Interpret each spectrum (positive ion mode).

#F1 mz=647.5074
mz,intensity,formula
81.070,41,C6H9+
93.070,36,
109.101,37,
119.086,26,
121.102,52,C9H13+
123.117,56,C9H15+
135.118,28,
147.116,68,C11H15+
151.111,56,C10H15O+
153.130,29,
161.131,41,
163.111,24,
163.147,35,
165.128,55,C11H17O+
169.125,24,
173.120,58,
177.166,39,
181.121,34,
187.150,24,
243.210,32,
244.206,25,
261.222,188,C18H29O+
279.232,999,C18H31O2+
280.233,202,
281.245,25,
297.199,29,
297.239,542,
298.241,116,
315.186,49,
315.251,556,C18H35O4+
316.256,71,
333.263,307,C18H37O5+
334.267,90,
629.492,40,
645.086,29,
647.508,90,precursor
Interpretation: Ion formula probably C36H71O9+. This scan alone may not settle the call. Confidence 0.77. Eluted at 391 s.
Candidates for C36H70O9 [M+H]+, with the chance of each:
- O=C(O)CCCCCCCC(O)C(O)CCCCCCCCOC(=O)CCCCCCCC(O)C(O)CCCCCCCCO, p=0.13
- not listed, p=0.87

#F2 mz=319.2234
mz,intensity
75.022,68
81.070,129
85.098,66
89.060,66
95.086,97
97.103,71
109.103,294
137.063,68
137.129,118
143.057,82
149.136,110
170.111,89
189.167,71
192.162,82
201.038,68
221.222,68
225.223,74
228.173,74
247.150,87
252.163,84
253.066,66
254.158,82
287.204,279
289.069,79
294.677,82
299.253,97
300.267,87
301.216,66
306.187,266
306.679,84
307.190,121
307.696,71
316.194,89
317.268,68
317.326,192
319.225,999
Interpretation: Ion formula probably C18H32NaO3+. This ion alone may not settle the call. Eluted at 436 s.

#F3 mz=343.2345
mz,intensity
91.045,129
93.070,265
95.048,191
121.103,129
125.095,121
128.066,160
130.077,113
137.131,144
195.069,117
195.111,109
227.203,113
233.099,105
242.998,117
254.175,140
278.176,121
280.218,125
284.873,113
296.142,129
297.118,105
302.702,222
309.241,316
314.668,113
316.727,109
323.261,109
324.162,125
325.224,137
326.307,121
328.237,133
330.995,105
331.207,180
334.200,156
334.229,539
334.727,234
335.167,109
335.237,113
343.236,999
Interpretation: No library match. No confident formula. Neutral losses: H2O to 325.224. Small ions: 93.070 C7H9+. Eluted at 392 s.

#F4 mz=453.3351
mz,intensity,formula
81.071,97,C6H9+
95.087,81,
119.085,177,C9H11+
121.101,193,C9H13+
133.101,131,C10H13+
135.080,96,C9H11O+
135.117,149,C10H15+
145.097,90,
159.116,117,C12H15+
161.132,140,C12H17+
177.168,94,
183.123,99,
185.136,200,
193.156,112,
199.150,80,C15H19+
201.161,128,
203.180,149,C15H23+
205.157,193,C14H21O+
207.173,165,C14H23O+
267.211,99,C20H27+ (loss of C10H18O3)
271.170,108,C18H23O2+ (loss of C12H22O)
283.207,80,C20H27O+ (loss of C10H18O2)
285.244,90,C17H33O3+ (loss of C13H12)
299.151,90,
305.087,81,
313.212,80,
391.291,92,
407.331,181,C29H43O+ (loss of CH2O2)
409.311,97,C28H41O2+ (loss of C2H4O)
421.346,131,
435.327,221,C30H43O2+ (loss of H2O)
436.325,190,
437.333,138,
439.351,216,
451.271,115,
453.338,999,precursor
Interpretation: Ion formula probably C30H45O3+. Confidence 0.82. Eluted at 391 s.

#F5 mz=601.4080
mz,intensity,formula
127.039,999,C6H7O3+
128.076,86,
131.091,102,
145.049,244,C6H9O4+
145.074,77,
147.114,77,
150.144,93,
161.136,105,
171.119,98,
175.148,156,C13H19+
189.166,98,
207.175,130,C14H23O+
230.174,79,
233.185,93,
277.214,107,C18H29O2+
282.282,118,
313.148,114,
313.256,95,
421.270,88,
421.349,132,C30H45O+ (loss of C6H12O6)
422.351,84,
439.360,251,C30H47O2+ (loss of C6H10O5)
440.358,88,
455.208,114,
457.368,200,C30H49O3+ (loss of C6H8O4)
566.348,107,
577.344,569,
578.348,158,
579.260,107,
579.351,114,
580.341,81,
583.397,116,C36H55O6+ (loss of H2O)
595.345,228,
596.362,160,
598.340,118,
599.412,146,
Interpretation: Ion formula probably C36H57O7+. This scan alone may not settle the call. Confidence 0.82. Eluted at 424 s.

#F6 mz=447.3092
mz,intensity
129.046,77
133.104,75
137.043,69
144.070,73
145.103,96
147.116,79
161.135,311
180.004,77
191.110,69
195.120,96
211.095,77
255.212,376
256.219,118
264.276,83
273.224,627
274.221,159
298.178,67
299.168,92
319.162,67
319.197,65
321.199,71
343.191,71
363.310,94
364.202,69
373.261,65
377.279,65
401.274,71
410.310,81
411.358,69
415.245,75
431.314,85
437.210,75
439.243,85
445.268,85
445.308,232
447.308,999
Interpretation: Ion formula probably C27H43O5+. Eluted at 435 s.

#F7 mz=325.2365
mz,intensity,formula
81.067,101,
85.101,97,C6H13+
97.033,45,
111.118,56,
117.044,38,
130.998,39,
139.110,59,
147.116,38,
151.110,45,
153.089,57,
183.046,38,
186.084,50,
197.158,73,
219.166,39,
227.124,52,
264.151,53,
269.150,49,
270.697,50,
273.118,45,
276.238,38,
277.179,83,C17H25O3+ (loss of C2H8O)
279.232,391,C18H31O2+ (loss of CH2O2)
280.122,38,
280.238,63,
283.042,45,
284.138,41,
297.242,77,C18H33O3+ (loss of CO)
302.679,39,
303.282,39,
307.227,999,C19H31O3+ (loss of H2O)
308.226,91,
309.202,39,
309.238,98,
315.112,39,
323.149,39,
325.235,251,precursor
Interpretation: Ion formula probably C19H33O4+. Confidence 0.60. Eluted at 402 s.

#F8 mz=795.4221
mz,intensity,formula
135.117,57,C10H15+
141.018,247,C6H5O4+
142.023,102,
149.135,57,
159.028,475,C6H7O5+
163.024,53,C5H7O6+
177.040,111,C6H9O6+
177.163,62,C13H21+
189.164,148,C14H21+
191.179,305,C14H23+
192.189,66,
203.180,537,C15H23+
204.183,124,
205.192,139,
215.181,46,
221.194,60,
235.174,57,
245.031,92,C9H9O8+
247.170,46,C16H23O2+
249.184,224,C16H25O2+
250.188,65,
263.043,223,
281.052,220,C9H13O10+
282.057,56,
301.222,47,
339.054,223,C11H15O12+
340.056,82,
357.073,62,C22H13O5+
393.348,259,
394.356,85,
411.367,90,
439.358,999,C30H47O2+
440.359,426,
441.369,82,C30H49O2+
445.195,48,
793.449,47,
Interpretation: [M+H]+ of C41H62O15; a weak lead is Betavulgaroside IV, CC1(C)CCC2(C(=O)O)CCC3(C)C(=CCC4C5(C)CCC(OC6OC(C(=O)O)C(O)C(OC(OCC(=O)O)C(O)C(=O)O)C6O)C(C)(C)C5CCC43C)C2C1 or something close to it. Confidence 0.67. Eluted at 393 s.
Candidates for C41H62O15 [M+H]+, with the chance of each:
- Betavulgaroside IV, CC1(C)CCC2(C(=O)O)CCC3(C)C(=CCC4C5(C)CCC(OC6OC(C(=O)O)C(O)C(OC(OCC(=O)O)C(O)C(=O)O)C6O)C(C)(C)C5CCC43C)C2C1, p=0.67
- not listed, p=0.33

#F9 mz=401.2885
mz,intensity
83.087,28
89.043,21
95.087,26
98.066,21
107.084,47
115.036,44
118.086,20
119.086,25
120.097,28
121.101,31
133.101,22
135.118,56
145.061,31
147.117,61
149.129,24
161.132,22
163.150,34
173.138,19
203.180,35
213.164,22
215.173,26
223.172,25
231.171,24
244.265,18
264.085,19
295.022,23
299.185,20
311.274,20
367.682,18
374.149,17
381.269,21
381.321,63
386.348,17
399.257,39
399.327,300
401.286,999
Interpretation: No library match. No confident formula. Small ions: 161.132 C12H17+, 147.117 C11H15+, 133.101 C10H13+, 121.101 C9H13+, 119.086 C9H11+, 118.086 C5H12NO2+. Eluted at 416 s.

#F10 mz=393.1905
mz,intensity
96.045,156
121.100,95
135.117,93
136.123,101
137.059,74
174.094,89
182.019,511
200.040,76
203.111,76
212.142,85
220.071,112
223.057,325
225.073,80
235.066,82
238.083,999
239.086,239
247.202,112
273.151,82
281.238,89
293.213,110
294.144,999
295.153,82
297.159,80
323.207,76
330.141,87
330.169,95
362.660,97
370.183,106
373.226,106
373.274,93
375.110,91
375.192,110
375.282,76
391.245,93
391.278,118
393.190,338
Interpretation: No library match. No confident formula. Small ions: 135.117 C10H15+, 96.045 C5H6NO+. Eluted at 386 s.

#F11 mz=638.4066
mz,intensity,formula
81.918,43,
116.069,44,
134.061,999,C8H8NO+
135.077,65,
145.100,84,
152.072,706,
153.074,55,
166.083,46,
175.150,46,
187.149,50,C14H19+
191.184,52,
196.121,56,
204.070,43,
215.139,62,
223.147,41,C17H19+
231.133,46,
248.069,47,C16H10NO2+
301.274,52,C18H37O3+
313.269,59,
343.294,71,
347.179,49,C27H23+
365.212,68,C24H29O3+
390.180,41,
464.262,41,C25H38NO7+ (loss of C13H18)
474.900,52,
575.339,97,C36H47O6+ (loss of C2H9NO)
577.387,53,C37H53O5+ (loss of CH3NO2)
593.319,72,
597.552,44,
621.248,41,
635.296,56,
635.401,292,
636.148,43,
636.363,68,
636.410,99,
638.407,934,precursor
Interpretation: Ion formula probably C38H56NO7+. Confidence 0.80. Eluted at 440 s.
Candidates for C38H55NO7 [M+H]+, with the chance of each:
- CNc1ccccc1C(=O)OC1CC2(C)C(O)CC3(C)C(C(=O)CC4C5(C)CCC(O)C(C)(CO)C5CCC43C)C2CC1(C)C=O, p=0.10
- CNc1ccccc1C(=O)OC1CC2(C)C(O)CC3(C)C4(C)CCC5C(C)(CO)C(O)CCC5(C)C4CC4OC43C2CC1(C)C=O, p=0.09
- not listed, p=0.81

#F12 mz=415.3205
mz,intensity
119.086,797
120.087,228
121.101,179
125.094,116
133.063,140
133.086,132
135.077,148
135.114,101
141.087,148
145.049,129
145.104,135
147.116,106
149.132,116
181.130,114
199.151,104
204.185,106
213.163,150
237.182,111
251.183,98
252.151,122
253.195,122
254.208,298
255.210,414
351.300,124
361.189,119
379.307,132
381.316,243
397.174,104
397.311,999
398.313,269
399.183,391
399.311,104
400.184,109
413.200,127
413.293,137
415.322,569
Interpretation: Composition C27H43O3+; not identified further. Eluted at 401 s.

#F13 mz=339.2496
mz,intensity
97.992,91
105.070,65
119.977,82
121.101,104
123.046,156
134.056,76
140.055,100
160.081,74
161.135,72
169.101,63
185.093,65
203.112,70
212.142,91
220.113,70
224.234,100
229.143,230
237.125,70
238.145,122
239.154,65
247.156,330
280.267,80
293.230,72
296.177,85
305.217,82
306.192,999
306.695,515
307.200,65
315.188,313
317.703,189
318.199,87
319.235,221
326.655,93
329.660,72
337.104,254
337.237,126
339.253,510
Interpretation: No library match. No confident formula. Small ions: 121.101 C9H13+, 105.070 C8H9+. Eluted at 406 s.

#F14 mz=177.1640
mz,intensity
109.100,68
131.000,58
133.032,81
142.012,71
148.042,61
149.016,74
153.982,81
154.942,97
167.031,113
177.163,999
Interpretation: Ion formula probably C13H21+. May be an in-source fragment. Eluted at 413 s.

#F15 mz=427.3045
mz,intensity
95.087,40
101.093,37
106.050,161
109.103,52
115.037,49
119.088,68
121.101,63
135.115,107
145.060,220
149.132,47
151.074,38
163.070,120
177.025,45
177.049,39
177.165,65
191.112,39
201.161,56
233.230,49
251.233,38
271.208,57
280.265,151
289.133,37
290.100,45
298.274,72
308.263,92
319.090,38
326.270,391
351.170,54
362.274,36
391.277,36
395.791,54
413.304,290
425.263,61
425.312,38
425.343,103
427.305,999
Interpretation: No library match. No confident formula. Small ions: 145.060 C5H9N2O3+, 121.101 C9H13+, 106.050 C3H8NO3+. Eluted at 439 s.

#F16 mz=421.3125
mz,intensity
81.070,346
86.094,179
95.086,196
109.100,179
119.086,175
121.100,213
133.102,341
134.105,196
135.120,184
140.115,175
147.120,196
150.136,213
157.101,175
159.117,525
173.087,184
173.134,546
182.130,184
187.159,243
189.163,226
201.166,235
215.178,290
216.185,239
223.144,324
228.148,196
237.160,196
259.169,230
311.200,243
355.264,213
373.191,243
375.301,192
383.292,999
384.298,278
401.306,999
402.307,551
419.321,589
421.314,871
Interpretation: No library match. No confident formula. Neutral losses: HF to 401.306. Small ions: 159.117 C12H15+, 157.101 C12H13+, 119.086 C9H11+, 95.086 C7H11+, 81.070 C6H9+. Eluted at 397 s.

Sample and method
Source: Mus musculus
Instrument: maXis
Treatment: poly I:C, Streptococcus
Material: cecum
Dataset: CalTech murine model autism study 2nd set
Accession: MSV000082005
